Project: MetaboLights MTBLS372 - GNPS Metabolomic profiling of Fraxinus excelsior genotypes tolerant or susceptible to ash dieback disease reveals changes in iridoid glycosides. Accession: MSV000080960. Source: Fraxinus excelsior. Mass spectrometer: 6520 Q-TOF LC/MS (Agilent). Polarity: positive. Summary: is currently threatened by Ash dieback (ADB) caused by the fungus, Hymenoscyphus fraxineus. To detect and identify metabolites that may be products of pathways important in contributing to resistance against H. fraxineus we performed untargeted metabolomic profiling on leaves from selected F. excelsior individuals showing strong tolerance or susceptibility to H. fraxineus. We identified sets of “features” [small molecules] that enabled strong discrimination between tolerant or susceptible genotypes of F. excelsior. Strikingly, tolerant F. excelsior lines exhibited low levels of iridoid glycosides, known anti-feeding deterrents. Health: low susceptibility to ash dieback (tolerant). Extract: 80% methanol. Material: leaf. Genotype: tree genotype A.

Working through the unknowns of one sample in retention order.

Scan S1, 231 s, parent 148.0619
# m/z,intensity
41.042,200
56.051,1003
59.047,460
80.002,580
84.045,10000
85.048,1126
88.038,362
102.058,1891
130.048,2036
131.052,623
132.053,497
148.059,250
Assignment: Losses from the precursor: CH2O2 + H2O to 84.045. Fragments with one fitting formula: 84.045 C4H6NO+. Commonly read as 84.045 (glutamate or glutamine fragment), though other structures fit.

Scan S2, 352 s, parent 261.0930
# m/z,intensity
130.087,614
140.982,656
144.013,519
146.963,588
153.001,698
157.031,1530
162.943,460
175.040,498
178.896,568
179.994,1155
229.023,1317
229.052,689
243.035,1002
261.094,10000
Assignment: Unassigned.

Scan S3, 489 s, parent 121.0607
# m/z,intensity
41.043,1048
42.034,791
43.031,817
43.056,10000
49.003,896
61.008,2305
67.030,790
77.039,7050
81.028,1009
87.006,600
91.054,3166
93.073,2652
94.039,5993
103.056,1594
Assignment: Fragments with one fitting formula: 42.034 C2H4N+.

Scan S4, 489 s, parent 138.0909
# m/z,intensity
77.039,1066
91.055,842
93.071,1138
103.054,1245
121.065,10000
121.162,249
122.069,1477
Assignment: Best ion formula, uncertain: C8H12NO+. A better scan would help confirm this.
Peaks: 77.039 C6H5+; 103.054 C8H7+; 121.065 C8H9O+

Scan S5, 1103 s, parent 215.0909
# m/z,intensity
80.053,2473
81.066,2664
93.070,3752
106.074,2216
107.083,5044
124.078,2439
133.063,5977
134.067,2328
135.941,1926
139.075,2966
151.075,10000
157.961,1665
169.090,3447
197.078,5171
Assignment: Composition C10H15O5+; not identified further.
